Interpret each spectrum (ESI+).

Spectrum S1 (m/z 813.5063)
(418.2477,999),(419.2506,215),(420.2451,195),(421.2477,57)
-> Best ion formula, uncertain: C46H76Cl2N2NaO4+. tR 6.8 min.
Peaks: 420.2451 C28H35ClN+

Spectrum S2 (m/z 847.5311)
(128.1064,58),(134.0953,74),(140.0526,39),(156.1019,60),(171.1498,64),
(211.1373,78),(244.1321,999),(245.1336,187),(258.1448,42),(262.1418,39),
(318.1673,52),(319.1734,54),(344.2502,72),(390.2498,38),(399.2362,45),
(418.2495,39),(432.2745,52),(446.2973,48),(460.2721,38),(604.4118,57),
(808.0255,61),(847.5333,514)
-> Small ions: 156.1019 C8H14NO2+, 134.0953 C9H12N+. tR 7.0 min.

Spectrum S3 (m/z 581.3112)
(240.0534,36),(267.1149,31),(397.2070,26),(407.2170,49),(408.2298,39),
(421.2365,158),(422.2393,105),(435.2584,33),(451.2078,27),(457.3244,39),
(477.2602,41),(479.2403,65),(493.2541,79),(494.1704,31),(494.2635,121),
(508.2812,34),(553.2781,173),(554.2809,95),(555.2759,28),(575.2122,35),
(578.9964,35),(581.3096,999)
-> C35H41N4O4+; most likely C35H40N4O4 as [M+H]+. No structure assigned. tR 7.0 min.
Peaks: 240.0534 C13H8N2O3+•; 267.1149 C21H15+; 407.2170 C24H29N3O3+•; 408.2298 C29H30NO+; 477.2602 C28H35N3O4+•; 479.2403 C30H31N4O2+; 494.2635 C31H34N4O2+•; 508.2812 C34H38NO3+; 553.2781 C33H37N4O4+; 581.3096 precursor

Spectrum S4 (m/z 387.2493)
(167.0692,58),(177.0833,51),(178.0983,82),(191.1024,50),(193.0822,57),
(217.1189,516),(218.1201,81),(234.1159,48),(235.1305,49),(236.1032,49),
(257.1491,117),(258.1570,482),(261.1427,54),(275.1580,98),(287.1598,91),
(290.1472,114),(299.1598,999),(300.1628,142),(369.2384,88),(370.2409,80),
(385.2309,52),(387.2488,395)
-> Formula candidates: C22H36NaO4+, score 0.10. tR 7.4 min.

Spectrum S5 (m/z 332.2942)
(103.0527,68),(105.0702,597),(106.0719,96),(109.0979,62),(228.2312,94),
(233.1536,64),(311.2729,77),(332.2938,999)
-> Formula candidates: C22H38NO+, score 0.67. The first would be C22H37NO as [M+H]+. Assuming C22H38NO+: fragment formulas: 228.2312 C14H30NO+, 105.0702 C8H9+. tR 8.1 min.

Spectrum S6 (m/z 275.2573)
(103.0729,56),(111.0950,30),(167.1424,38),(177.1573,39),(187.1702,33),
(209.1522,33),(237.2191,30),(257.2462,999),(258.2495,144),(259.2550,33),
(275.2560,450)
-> Best ion formula, uncertain: C16H35O3+. This ion alone may not settle the call. tR 8.2 min.
Peaks: 257.2462 C16H33O2+; 275.2560 precursor

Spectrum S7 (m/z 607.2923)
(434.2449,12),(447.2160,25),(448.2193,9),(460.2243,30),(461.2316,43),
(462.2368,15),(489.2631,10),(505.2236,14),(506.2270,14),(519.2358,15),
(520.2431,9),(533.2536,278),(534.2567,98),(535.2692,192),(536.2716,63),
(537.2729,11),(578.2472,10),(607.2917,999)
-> Best ion formula, uncertain: C36H39N4O5+. This ion alone may not settle the call. tR 8.4 min.
Peaks: 461.2316 C30H29N4O+; 505.2236 C31H29N4O3+; 519.2358 C32H31N4O3+; 533.2536 C33H33N4O3+; 535.2692 C33H35N4O3+; 607.2917 precursor

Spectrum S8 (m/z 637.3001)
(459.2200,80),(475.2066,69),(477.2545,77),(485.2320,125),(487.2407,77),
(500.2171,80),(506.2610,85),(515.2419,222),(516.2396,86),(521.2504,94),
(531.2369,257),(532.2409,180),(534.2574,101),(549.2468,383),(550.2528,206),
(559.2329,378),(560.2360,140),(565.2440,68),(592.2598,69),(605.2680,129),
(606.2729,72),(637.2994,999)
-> Best ion formula, uncertain: C37H41N4O6+. tR 8.4 min.
Peaks: 459.2200 C23H31N4O6+; 477.2545 C32H33N2O2+; 500.2171 C29H30N3O5+; 506.2610 C29H36N3O5+; 516.2396 C34H32N2O3+•; 531.2369 C33H31N4O3+; 532.2409 C30H34N3O6+; 534.2574 C30H36N3O6+; 549.2468 C33H33N4O4+; 550.2528 C33H34N4O4+•; 559.2329 C34H31N4O4+; 565.2440 C33H33N4O5+; 637.2994 precursor
Ranked candidates for C37H40N4O6 [M+H]+: C=Cc1c2[nH]c(c1C)C=C1NC(=C3c4[nH]c(c(C)c4C(=O)C3C(=O)OC)C=c3[nH]c(c(C=O)c3CC)=C2)C(CCC(=O)OCC)C1C 38%; not listed 62%

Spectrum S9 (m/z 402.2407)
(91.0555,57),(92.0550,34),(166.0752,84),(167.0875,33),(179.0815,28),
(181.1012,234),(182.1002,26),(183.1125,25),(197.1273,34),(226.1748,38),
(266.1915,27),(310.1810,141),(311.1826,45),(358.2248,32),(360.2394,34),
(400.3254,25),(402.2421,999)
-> Best ion formula, uncertain: C27H32NO2+. A better scan would help confirm this. tR 8.6 min.

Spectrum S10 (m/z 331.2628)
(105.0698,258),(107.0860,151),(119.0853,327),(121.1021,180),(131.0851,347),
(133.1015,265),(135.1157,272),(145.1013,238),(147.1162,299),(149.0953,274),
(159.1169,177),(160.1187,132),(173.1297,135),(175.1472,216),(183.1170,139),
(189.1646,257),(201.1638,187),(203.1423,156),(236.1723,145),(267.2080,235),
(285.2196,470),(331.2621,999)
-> Composition C22H35O2+; not identified further. Class: Fatty Acyls. tR 8.9 min.
Peaks: 105.0698 C8H9+; 107.0860 C8H11+; 119.0853 C9H11+; 131.0851 C10H11+; 133.1015 C10H13+; 135.1157 C10H15+; 145.1013 C11H13+; 147.1162 C11H15+; 149.0953 C10H13O+; 159.1169 C12H15+; 175.1472 C13H19+; 201.1638 C15H21+; 203.1423 C14H19O+; 285.2196 C20H29O+; 331.2621 precursor

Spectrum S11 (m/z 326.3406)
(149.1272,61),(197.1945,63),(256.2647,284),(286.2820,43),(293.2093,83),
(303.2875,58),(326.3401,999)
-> Best ion formula, uncertain: C21H44NO+. A better scan would help confirm this. tR 9.1 min.

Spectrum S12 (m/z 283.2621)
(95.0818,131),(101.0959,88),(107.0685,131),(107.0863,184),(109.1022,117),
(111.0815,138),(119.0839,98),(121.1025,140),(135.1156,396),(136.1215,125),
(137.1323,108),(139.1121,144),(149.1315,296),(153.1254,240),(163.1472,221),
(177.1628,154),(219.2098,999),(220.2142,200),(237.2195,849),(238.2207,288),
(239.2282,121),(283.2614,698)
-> Precursor loses C2H6O to 237.2195. Small ions: 139.1121 C9H15O+, 137.1323 C10H17+, 101.0959 C6H13O+. Formula candidates: C18H35O2+, score 0.49. tR 9.3 min.

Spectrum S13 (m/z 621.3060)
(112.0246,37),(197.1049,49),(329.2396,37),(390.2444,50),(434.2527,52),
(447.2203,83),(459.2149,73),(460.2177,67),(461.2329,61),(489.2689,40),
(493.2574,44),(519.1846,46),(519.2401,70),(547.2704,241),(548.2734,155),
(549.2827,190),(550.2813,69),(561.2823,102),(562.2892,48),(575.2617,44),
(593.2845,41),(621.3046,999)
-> Best ion formula, uncertain: C37H41N4O5+. Class: Tetrapyrroles and derivatives. tR 9.3 min.
Peaks: 112.0246 CH6NO5+; 197.1049 C10H15NO3+•; 493.2574 C31H33N4O2+; 519.2401 C32H31N4O3+; 547.2704 C34H35N4O3+; 548.2734 C34H36N4O3+•; 549.2827 C34H37N4O3+; 550.2813 C35H38N2O4+•; 561.2823 C35H37N4O3+; 562.2892 C35H38N4O3+•; 575.2617 C35H35N4O4+; 593.2845 C36H39N3O5+•; 621.3046 precursor

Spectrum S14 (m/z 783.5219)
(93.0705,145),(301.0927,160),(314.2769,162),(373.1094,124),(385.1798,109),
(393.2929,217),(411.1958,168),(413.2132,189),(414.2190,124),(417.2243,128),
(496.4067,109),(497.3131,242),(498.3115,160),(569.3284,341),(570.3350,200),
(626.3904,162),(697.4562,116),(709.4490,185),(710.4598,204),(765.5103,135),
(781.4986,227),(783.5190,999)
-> Precursor loses H2O to 765.5103. tR 9.4 min.

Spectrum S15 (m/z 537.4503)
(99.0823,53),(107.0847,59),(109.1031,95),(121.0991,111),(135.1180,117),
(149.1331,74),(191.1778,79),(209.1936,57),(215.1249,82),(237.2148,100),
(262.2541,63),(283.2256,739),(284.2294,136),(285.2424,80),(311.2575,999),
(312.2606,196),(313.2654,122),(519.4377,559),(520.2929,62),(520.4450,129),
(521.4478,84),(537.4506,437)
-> Best ion formula, uncertain: C33H61O5+. tR 10.0 min.
Peaks: 107.0847 C8H11+; 191.1778 C14H23+; 283.2256 C17H31O3+; 285.2424 C17H33O3+; 311.2575 C19H35O3+; 519.4377 C33H59O4+; 520.4450 C33H60O4+•; 537.4506 precursor

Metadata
Organism or sample type: Alcyonacea (coral)
Instrument: maXis 4G
Preparation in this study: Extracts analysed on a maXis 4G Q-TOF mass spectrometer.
Sample: method: maXis 4G, LC-MS/MS; material: coral extract
Title: SIO coral
